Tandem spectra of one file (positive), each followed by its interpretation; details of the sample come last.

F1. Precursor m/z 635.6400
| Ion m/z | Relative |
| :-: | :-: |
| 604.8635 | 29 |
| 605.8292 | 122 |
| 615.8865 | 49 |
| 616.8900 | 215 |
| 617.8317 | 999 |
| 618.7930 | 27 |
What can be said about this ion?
Likely inorganic or metal-containing ion. Observed at 3961 s.

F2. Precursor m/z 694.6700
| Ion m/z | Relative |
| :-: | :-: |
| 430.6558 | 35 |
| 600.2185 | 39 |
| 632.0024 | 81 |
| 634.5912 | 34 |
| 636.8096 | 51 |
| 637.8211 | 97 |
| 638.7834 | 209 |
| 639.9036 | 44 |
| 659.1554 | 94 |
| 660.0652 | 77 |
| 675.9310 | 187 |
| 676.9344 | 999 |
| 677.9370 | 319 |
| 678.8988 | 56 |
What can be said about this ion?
Likely inorganic or metal-containing ion. Observed at 4000 s.

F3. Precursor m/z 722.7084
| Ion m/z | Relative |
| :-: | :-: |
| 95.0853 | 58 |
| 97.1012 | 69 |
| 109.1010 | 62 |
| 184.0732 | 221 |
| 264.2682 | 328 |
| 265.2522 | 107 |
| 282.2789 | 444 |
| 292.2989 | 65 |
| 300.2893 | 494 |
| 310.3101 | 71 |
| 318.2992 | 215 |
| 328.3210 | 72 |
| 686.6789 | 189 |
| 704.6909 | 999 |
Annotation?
Low-mass fragments fit 109.1010 C8H13+, 97.1012 C7H13+, 95.0853 C7H11+. Observed at 4003 s.

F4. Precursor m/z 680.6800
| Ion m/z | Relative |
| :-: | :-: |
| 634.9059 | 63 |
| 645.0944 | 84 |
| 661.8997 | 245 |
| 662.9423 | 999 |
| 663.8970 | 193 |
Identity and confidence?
Likely inorganic or metal-containing ion. Observed at 4050 s.

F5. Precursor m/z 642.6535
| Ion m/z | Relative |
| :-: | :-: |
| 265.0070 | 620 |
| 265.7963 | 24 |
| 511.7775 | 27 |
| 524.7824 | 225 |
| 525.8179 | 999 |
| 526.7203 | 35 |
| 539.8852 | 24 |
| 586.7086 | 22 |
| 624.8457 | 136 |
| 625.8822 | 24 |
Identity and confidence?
Likely inorganic or metal-containing ion. Observed at 4050 s.

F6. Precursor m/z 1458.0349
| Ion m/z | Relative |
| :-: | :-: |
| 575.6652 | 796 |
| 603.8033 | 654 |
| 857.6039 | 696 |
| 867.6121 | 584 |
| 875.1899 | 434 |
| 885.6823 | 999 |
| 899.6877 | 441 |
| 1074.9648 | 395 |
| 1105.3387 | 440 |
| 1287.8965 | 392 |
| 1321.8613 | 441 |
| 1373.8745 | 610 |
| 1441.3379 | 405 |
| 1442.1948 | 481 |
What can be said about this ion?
Best ion formula, uncertain: C81H151O17P2+. Another ion of the same compound would help confirm this. Some main peaks are unassigned, so the spectrum may be mixed. Observed at 4070 s.

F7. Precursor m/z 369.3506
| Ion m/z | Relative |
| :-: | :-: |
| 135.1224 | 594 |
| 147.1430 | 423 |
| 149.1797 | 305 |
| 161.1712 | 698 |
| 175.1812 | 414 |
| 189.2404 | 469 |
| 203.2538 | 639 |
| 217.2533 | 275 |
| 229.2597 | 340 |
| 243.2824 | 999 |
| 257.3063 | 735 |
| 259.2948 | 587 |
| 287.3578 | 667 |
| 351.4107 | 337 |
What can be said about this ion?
Composition C27H45+; not identified further. A better scan would help confirm this. Some main peaks are unassigned, so the spectrum may be mixed. Observed at 4166 s.

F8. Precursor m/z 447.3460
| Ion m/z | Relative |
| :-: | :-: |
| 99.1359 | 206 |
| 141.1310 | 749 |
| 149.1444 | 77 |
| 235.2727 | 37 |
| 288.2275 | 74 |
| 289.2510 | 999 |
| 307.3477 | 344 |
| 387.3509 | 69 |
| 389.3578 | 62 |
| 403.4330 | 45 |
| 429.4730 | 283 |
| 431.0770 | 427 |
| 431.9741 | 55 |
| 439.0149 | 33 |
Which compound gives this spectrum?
Best ion formula, uncertain: C28H47O4+. Some main peaks are unassigned, so the spectrum may be mixed. Observed at 4570 s.

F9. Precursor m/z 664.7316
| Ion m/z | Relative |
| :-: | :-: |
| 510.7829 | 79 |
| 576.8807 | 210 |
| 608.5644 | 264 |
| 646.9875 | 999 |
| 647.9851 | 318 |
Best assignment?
Likely inorganic or metal-containing ion. Observed at 4575 s.

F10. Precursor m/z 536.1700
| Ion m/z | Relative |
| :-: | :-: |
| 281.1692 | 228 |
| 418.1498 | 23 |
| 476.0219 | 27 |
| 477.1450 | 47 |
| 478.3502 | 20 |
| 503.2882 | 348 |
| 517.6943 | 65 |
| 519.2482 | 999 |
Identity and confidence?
Likely siloxane background ion. A better scan would help confirm this. Observed at 4652 s.

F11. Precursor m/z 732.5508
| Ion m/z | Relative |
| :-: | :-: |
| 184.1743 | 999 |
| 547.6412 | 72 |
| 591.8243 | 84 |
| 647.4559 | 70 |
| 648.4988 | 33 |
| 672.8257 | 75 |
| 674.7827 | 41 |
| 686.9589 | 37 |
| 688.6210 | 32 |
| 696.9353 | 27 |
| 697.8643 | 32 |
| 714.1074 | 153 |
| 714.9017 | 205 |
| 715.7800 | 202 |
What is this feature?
Best ion formula, uncertain: C40H79NO8P+. Some main peaks are unassigned, so the spectrum may be mixed. Observed at 4758 s.

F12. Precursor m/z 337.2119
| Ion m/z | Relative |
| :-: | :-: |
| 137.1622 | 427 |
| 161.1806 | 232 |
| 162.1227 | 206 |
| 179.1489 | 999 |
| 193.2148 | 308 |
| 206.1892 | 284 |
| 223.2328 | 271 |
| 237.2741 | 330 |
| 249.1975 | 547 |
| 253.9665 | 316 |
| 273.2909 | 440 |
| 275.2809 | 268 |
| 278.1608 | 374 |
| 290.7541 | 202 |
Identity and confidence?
Precursor loses C6H8O6 to 161.1806. Low-mass fragments fit 162.1227 C6H16N3O2+. Observed at 4806 s.

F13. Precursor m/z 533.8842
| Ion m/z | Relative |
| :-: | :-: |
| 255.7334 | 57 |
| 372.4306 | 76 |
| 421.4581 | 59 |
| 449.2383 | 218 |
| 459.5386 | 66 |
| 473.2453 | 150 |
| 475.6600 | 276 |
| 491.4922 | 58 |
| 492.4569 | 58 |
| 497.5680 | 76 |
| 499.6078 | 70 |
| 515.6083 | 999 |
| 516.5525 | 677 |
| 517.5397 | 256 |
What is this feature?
Likely inorganic or metal-containing ion. A better scan would help confirm this. Observed at 4836 s.

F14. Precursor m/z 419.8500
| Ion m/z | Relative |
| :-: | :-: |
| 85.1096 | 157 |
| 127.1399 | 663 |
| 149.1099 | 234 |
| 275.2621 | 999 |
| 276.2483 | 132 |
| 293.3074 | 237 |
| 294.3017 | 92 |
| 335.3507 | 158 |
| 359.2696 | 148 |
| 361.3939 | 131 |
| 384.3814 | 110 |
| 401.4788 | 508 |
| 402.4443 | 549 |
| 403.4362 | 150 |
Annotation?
Likely inorganic or metal-containing ion. A better scan would help confirm this. Observed at 4867 s.

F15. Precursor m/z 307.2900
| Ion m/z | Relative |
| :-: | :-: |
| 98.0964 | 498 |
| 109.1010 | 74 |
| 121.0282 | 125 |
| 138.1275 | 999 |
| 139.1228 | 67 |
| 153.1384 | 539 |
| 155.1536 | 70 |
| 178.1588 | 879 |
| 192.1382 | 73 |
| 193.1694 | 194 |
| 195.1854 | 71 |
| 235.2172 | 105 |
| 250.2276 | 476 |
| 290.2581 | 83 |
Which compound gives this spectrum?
Low-mass fragments fit 98.0964 C6H12N+. Observed at 4939 s.

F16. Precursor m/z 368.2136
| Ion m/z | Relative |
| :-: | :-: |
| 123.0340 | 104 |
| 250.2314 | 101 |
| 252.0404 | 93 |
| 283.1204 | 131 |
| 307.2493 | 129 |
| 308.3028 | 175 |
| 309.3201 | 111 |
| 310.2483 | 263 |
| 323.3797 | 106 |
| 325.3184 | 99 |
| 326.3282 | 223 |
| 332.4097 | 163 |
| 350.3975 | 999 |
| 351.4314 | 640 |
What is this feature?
No annotation. Observed at 5036 s.

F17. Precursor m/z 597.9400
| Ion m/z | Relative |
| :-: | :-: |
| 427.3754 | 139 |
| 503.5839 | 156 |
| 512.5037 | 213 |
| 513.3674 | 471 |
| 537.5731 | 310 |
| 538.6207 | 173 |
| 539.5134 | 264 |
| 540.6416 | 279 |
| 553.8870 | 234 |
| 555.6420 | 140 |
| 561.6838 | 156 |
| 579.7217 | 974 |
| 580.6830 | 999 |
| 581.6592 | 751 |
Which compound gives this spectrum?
Likely inorganic or metal-containing ion. Observed at 5111 s.

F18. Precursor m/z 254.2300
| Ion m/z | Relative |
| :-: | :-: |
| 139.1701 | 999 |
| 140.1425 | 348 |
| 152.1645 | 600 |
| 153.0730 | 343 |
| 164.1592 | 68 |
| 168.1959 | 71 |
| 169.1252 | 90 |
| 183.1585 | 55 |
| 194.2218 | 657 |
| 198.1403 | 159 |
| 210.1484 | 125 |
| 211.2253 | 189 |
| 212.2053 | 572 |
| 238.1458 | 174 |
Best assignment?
Precursor loses HNCO to 211.2253. Observed at 5137 s.

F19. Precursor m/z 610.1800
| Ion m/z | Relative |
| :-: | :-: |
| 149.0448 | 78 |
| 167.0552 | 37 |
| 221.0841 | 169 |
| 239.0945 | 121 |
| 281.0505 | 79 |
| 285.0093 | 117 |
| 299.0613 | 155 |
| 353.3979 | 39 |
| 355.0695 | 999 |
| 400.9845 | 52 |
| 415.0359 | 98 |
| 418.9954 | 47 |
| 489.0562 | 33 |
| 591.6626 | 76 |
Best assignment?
Likely siloxane background ion. Observed at 5144 s.

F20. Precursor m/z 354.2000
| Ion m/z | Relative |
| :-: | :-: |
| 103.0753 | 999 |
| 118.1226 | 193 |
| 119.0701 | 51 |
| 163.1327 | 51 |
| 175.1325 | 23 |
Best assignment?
Low-mass fragments fit 163.1327 C8H19O3+, 119.0701 C5H11O3+, 118.1226 C6H16NO+. Formula candidates: C17H28N3O5+, score 0.11. Observed at 5182 s.

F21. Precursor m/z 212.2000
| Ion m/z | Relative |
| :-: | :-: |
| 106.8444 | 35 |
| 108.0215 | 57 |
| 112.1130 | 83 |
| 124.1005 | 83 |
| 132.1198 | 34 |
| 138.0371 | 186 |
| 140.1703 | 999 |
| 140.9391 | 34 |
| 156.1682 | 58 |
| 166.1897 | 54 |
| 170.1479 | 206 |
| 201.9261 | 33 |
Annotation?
Best ion formula, uncertain: C13H26NO+. Some main peaks are unassigned, so the spectrum may be mixed. Observed at 5231 s.

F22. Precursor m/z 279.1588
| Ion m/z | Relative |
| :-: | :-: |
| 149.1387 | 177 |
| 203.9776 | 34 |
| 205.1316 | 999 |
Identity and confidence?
Best ion formula, uncertain: C16H23O4+. A better scan would help confirm this. Some main peaks are unassigned, so the spectrum may be mixed. Observed at 5369 s.

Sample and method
Species: Homo sapiens
Acquired on: LTQ Orbitrap Velos
Treatment: icMERS-CoV infection
Material: primary human airway epithelial cells
Method: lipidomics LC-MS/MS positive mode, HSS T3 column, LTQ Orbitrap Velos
Time: 0 h
Study: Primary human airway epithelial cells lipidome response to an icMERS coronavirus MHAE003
